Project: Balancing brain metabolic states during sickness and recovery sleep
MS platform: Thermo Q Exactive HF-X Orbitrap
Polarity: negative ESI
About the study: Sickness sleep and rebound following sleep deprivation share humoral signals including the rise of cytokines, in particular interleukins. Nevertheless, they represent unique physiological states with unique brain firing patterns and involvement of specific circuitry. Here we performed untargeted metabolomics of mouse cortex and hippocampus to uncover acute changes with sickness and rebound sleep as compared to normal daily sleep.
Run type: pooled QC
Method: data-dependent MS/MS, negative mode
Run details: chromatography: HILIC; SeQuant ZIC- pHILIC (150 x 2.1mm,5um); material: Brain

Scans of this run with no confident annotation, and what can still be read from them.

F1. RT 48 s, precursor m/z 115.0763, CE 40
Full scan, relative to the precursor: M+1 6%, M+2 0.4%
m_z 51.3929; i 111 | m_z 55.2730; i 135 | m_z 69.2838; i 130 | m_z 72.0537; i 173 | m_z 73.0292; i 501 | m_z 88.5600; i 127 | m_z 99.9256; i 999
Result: Likely formula C6H12O2 ([M-H]-, ion C6H11O2-). Some main peaks are unassigned, so the spectrum may be mixed.

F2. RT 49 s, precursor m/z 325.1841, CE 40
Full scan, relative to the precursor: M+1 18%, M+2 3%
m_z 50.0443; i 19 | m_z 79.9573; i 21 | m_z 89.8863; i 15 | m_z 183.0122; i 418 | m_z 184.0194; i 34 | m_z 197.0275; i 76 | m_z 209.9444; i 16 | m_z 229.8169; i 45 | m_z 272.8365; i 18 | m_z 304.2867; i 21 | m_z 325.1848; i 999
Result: [M-H]- of C18H30O3S; a weak lead is 4-dodecan-6-ylbenzenesulfonic acid, CCCCCCC(CCCCC)c1ccc(S(=O)(=O)O)cc1 or something close to it. Class: Benzene and substituted derivatives.
Peak assignments: 325.1848 = C18H29O3S- precursor; 197.0275 = C9H9O3S-; 183.0122 = C8H7O3S-
Chance of each structure for C18H30O3S [M-H]-: 30% 4-dodecan-3-ylbenzenesulfonic acid, CCCCCCCCCC(CC)c1ccc(S(=O)(=O)O)cc1; 9% 4-dodecan-2-ylbenzenesulfonic acid, CCCCCCCCCCC(C)c1ccc(S(=O)(=O)O)cc1; 3% 4-dodecan-6-ylbenzenesulfonic acid, CCCCCCC(CCCCC)c1ccc(S(=O)(=O)O)cc1; 3% 4-(4,6,8-trimethylnonan-3-yl)benzenesulfonic acid, CCC(c1ccc(S(=O)(=O)O)cc1)C(C)CC(C)CC(C)C; 55% none of these

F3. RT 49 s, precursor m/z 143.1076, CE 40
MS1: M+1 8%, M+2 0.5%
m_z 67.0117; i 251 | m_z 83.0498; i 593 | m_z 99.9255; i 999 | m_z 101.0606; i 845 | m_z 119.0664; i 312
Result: Likely formula C8H16O2 ([M-H]-, ion C8H15O2-). Some main peaks are unassigned, so the spectrum may be mixed.

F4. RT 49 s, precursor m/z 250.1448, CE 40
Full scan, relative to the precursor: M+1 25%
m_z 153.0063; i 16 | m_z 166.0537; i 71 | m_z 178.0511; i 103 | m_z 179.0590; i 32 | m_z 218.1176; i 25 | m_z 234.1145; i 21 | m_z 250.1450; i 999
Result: Likely formula C14H21NO3 ([M-H]-, ion C14H20NO3-).
Peak assignments: 250.1450 = C14H20NO3- precursor; 218.1176 = C13H16NO2- (CH4O lost); 179.0590 = C9H9NO3-•; 178.0511 = C9H8NO3- (C5H12 lost)

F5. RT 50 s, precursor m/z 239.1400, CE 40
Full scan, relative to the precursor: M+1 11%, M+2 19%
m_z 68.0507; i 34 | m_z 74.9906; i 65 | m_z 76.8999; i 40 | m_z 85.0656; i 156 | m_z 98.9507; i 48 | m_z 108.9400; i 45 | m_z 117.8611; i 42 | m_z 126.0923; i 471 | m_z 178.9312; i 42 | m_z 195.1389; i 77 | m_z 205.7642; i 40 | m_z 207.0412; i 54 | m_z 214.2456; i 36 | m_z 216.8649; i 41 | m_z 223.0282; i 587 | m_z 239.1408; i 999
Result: Best ion formula, uncertain: C12H19N2O3-.

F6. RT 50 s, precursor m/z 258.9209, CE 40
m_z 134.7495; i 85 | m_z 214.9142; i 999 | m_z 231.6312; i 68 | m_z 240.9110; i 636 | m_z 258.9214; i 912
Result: Reads as inorganic or metal-containing ion.

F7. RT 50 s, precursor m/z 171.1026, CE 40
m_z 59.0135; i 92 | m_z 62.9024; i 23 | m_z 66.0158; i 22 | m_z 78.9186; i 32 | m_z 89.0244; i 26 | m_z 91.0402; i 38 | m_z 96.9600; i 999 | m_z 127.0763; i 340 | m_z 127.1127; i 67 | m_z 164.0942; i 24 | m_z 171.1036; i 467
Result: Best ion formula, uncertain: C9H15O3-. The spectrum may be mixed.

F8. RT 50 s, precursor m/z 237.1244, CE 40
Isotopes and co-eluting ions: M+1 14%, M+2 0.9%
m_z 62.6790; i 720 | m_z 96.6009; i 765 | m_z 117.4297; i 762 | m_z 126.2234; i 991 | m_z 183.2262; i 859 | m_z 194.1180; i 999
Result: Best ion formula, uncertain: C12H17N2O3-. A better scan would help confirm this. Some main peaks are unassigned, so the spectrum may be mixed.

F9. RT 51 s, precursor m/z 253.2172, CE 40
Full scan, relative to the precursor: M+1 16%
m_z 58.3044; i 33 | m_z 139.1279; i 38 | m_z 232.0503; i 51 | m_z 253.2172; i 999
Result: Composition C16H29O2-; not identified further. A better scan would help confirm this.

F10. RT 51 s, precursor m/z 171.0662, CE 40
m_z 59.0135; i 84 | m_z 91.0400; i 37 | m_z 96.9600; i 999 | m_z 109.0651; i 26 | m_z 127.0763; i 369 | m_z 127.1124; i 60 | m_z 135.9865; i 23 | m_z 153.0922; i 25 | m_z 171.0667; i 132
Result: Composition C8H11O4-; not identified further. The spectrum may be mixed.

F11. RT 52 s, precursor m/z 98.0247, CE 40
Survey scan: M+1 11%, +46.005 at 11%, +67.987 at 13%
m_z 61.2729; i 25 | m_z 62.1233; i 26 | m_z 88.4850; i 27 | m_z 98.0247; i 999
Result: Composition C4H4NO2-; not identified further. A better scan would help confirm this.

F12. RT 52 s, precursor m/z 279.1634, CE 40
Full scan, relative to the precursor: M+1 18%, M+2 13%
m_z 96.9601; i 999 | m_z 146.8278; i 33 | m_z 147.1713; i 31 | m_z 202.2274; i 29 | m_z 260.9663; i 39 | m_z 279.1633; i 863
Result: Likely formula C13H28O4S ([M-H]-, ion C13H27O4S-). Class: Organic sulfuric acids and derivatives.
Peak assignments: 279.1633 = C13H27O4S- precursor; 96.9601 = HO4S-
Chance of each structure for C13H28O4S [M-H]-: 30% tridecyl hydrogen sulfate, CCCCCCCCCCCCCOS(=O)(=O)O; 5% 10-methyldodecyl hydrogen sulfate, CCC(C)CCCCCCCCCOS(=O)(=O)O; 3% 11-methyldodecyl hydrogen sulfate, CC(C)CCCCCCCCCCOS(=O)(=O)O; 3% 7-methyldodecyl hydrogen sulfate, CCCCCC(C)CCCCCCOS(=O)(=O)O; 59% none of these

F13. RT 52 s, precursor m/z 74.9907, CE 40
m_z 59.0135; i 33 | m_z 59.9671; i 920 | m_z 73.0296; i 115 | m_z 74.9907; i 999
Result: Likely formula C2H4OS ([M-H]-, ion C2H3OS-). The spectrum may be mixed.
Chance of each structure for C2H4OS [M-H]-: 43% Thioacetic acid, CC(=O)S; 57% none of these

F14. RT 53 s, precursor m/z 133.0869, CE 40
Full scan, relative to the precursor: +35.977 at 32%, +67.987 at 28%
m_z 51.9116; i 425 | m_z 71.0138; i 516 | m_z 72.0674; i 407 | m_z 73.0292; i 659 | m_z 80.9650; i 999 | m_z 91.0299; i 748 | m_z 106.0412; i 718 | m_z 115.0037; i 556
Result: Likely formula C6H14O3 ([M-H]-, ion C6H13O3-).

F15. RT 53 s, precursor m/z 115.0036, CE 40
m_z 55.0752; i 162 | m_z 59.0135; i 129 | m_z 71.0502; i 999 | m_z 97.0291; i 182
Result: Composition C4H3O4-; not identified further. The spectrum may be mixed.

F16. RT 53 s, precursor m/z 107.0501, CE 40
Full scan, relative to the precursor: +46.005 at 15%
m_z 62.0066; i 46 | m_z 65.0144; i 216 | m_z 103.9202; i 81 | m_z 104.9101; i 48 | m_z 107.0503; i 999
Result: Composition C7H7O-; not identified further.

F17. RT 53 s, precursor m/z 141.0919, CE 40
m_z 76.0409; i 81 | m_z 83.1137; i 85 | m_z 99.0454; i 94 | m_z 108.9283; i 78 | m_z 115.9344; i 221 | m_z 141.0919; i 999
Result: Likely formula C8H14O2 ([M-H]-, ion C8H13O2-). The spectrum may be mixed.

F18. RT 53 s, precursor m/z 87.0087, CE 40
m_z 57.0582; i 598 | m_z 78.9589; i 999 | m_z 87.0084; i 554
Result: Composition C3H3O3-; not identified further. Another ion of the same compound would help confirm this. The spectrum may be mixed.

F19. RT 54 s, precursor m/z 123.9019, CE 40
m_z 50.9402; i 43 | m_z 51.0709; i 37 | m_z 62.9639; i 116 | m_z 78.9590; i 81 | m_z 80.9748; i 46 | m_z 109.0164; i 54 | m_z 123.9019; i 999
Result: Reads as inorganic or metal-containing ion. The spectrum may be mixed.
